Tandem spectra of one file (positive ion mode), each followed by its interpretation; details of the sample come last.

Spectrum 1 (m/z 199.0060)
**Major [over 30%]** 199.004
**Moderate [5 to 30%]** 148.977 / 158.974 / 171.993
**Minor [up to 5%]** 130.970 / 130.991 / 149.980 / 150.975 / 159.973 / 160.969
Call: Likely inorganic or metal-containing ion. Confidence 0.80. Retention 10.0 min.

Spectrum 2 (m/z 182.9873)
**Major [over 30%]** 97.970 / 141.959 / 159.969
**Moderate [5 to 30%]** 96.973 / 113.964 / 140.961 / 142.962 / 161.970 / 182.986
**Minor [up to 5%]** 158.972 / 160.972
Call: Likely inorganic or metal-containing ion. Confidence 0.80. Retention 10.0 min.

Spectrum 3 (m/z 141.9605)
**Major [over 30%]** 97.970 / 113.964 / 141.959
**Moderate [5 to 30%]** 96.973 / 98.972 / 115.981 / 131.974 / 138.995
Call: Likely inorganic or metal-containing ion. Confidence 0.80. Retention 10.0 min.

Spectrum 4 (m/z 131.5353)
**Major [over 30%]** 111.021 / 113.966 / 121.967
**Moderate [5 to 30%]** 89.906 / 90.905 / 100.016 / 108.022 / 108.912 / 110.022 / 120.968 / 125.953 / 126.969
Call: Likely inorganic or metal-containing ion. Confidence 0.80. Retention 10.0 min.

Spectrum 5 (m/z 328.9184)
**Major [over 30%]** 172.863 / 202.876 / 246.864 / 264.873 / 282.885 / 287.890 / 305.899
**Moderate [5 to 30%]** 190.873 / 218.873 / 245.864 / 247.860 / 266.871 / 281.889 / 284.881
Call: Likely inorganic or metal-containing ion. Confidence 0.80. Retention 10.0 min.

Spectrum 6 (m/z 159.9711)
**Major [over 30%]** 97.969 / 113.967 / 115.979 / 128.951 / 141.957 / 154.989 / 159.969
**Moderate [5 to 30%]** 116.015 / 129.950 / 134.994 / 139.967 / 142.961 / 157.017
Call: Likely inorganic or metal-containing ion. Confidence 0.80. Retention 10.0 min.

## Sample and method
Sample origin: Homo sapiens
Acquired on: maXis
Preparation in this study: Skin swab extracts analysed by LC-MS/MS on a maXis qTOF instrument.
Sample: material: skin swab extract
Study: skin swabs
